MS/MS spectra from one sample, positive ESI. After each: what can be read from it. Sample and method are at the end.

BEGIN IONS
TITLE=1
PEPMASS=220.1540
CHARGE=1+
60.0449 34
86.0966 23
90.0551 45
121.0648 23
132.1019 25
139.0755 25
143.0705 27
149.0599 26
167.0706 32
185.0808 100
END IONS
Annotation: Tentative composition C10H22NO4+. Retention time: 36 s.

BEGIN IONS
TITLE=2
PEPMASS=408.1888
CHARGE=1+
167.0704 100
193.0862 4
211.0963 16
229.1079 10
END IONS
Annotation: [M+NH4]+ of C17H26O10; a weak lead is COc1cc(CC(O)CO)cc(OC)c1OC1OC(CO)C(O)C(O)C1O or something close to it. Confidence 0.52. Retention time: 44 s.
Structure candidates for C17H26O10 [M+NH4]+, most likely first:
- COc1cc(CC(O)CO)cc(OC)c1OC1OC(CO)C(O)C(O)C1O: 0.52
- Todatriol glucoside, COc1cc(CC(O)COC2OC(CO)C(O)C(O)C2O)cc(O)c1OC: 0.10
- COc1cc(CC(O)COC2OC(CO)C(O)C(O)C2O)cc(OC)c1O: 0.06
- something else: 0.32
Peaks:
- 229.1079: C11H17O5+
- 211.0963: C11H15O4+
- 193.0862: C11H13O3+
- 167.0704: C9H11O3+

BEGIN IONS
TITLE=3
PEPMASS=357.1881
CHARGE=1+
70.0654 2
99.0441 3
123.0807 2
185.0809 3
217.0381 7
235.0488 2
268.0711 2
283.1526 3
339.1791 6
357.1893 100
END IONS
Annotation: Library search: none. No formula scored well. Mass differences fit H2O to 339.1791. Small ions: 70.0654 C4H8N+. Retention time: 104 s.

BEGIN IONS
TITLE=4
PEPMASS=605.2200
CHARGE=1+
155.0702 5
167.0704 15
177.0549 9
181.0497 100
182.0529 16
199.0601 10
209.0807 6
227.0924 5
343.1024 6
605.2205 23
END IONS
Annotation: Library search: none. Candidate ion formulas, none certain: C25H37N2O15+ (score 0.15, explains 97%). Retention time: 121 s.

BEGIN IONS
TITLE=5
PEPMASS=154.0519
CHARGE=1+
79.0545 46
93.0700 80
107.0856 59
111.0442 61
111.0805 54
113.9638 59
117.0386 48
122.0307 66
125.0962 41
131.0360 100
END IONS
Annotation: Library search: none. No formula scored well. Small ions: 111.0442 C6H7O2+, 79.0545 C6H7+. Retention time: 124 s.

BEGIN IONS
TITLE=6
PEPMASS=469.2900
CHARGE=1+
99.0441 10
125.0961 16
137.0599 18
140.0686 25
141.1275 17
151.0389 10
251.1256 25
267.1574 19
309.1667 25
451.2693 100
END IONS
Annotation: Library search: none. No formula scored well. Small ions: 141.1275 C9H17O+. Retention time: 164 s.

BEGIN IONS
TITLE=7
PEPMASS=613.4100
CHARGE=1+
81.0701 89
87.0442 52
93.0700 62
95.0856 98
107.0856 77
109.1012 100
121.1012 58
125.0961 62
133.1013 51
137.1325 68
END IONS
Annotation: Tentative composition C37H57O7+. This ion alone may not settle the call. Confidence 0.65. Retention time: 322 s.
Peaks:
- 137.1325: C10H17+
- 109.1012: C8H13+
- 107.0856: C8H11+
- 95.0856: C7H11+
- 93.0700: C7H9+
- 87.0442: C4H7O2+
- 81.0701: C6H9+

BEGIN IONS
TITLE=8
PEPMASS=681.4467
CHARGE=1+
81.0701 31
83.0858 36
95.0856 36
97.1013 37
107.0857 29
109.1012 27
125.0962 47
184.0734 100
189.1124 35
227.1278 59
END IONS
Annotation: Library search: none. Candidate ion formulas, none certain: C40H61N2O7+ (score 0.10, explains 96%). Small ions: 109.1012 C8H13+, 107.0857 C8H11+, 97.1013 C7H13+, 95.0856 C7H11+, 83.0858 C6H11+, 81.0701 C6H9+. Retention time: 330 s.

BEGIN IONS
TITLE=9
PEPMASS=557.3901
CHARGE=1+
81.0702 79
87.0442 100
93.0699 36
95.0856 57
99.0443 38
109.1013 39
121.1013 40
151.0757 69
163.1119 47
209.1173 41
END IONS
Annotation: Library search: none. Candidate ion formulas, none certain: C27H57O11+ (score 0.35, explains 95%). Small ions: 163.1119 C11H15O+, 109.1013 C8H13+, 99.0443 C5H7O2+, 95.0856 C7H11+, 93.0699 C7H9+, 87.0442 C4H7O2+, 81.0702 C6H9+. Retention time: 341 s.

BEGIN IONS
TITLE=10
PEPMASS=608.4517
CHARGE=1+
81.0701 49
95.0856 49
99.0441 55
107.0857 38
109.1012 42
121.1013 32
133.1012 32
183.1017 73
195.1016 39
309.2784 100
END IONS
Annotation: Likely formula C35H58O7 ([M+NH4]+, ion C35H62NO7+). A better scan would help confirm this. Confidence 0.85. Retention time: 347 s.
Peaks:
- 309.2784: C20H37O2+
- 195.1016: C11H15O3+
- 183.1017: C10H15O3+
- 109.1012: C8H13+
- 107.0857: C8H11+
- 99.0441: C5H7O2+
- 95.0856: C7H11+
- 81.0701: C6H9+

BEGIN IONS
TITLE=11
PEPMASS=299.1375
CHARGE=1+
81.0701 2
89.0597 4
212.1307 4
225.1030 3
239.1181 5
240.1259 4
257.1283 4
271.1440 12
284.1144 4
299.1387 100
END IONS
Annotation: Likely formula C17H18N2O3 ([M+H]+, ion C17H19N2O3+). Confidence 0.85. Retention time: 361 s.
Peaks:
- 299.1387: precursor
- 284.1144: C16H16N2O3+•
- 271.1440: C16H19N2O2+ (loss of CO)
- 257.1283: C15H17N2O2+ (loss of C2H2O)
- 240.1259: C15H16N2O+•
- 239.1181: C15H15N2O+ (loss of C2H4O2)
- 225.1030: C14H13N2O+ (loss of C3H6O2)
- 212.1307: C14H16N2+•
- 81.0701: C6H9+

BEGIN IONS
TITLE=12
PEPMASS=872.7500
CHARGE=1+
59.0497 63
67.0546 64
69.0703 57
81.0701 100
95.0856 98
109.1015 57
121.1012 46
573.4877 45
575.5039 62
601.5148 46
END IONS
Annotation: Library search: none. No formula scored well. Small ions: 109.1015 C8H13+, 95.0856 C7H11+, 81.0701 C6H9+, 69.0703 C5H9+, 67.0546 C5H7+, 59.0497 C3H7O+. Retention time: 429 s.

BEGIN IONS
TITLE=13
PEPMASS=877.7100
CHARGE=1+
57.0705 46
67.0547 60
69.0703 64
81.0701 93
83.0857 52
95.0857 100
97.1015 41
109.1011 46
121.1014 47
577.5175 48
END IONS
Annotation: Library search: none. No formula scored well. Small ions: 109.1011 C8H13+, 97.1015 C7H13+, 95.0857 C7H11+, 83.0857 C6H11+, 81.0701 C6H9+, 69.0703 C5H9+, 67.0547 C5H7+, 57.0705 C4H9+. Retention time: 446 s.

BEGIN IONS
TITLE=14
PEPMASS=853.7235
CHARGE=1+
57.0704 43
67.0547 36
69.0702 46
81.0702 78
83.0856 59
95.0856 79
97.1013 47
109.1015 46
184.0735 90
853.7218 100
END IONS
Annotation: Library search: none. No formula scored well. Small ions: 109.1015 C8H13+, 97.1013 C7H13+, 95.0856 C7H11+, 83.0856 C6H11+, 81.0702 C6H9+, 69.0702 C5H9+, 67.0547 C5H7+, 57.0704 C4H9+. Retention time: 447 s.

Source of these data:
Species: Homo sapiens
Instrument: Q Exactive
Preparation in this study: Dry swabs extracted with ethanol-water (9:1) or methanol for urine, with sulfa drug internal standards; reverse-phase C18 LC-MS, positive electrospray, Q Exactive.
Clinical group: healthy
Material: vagina
Extract: ethanol-water (9:1)
Method: C18 positive ESI, Q Exactive
Data set: Amerindians UrbanizationGradient
Accession: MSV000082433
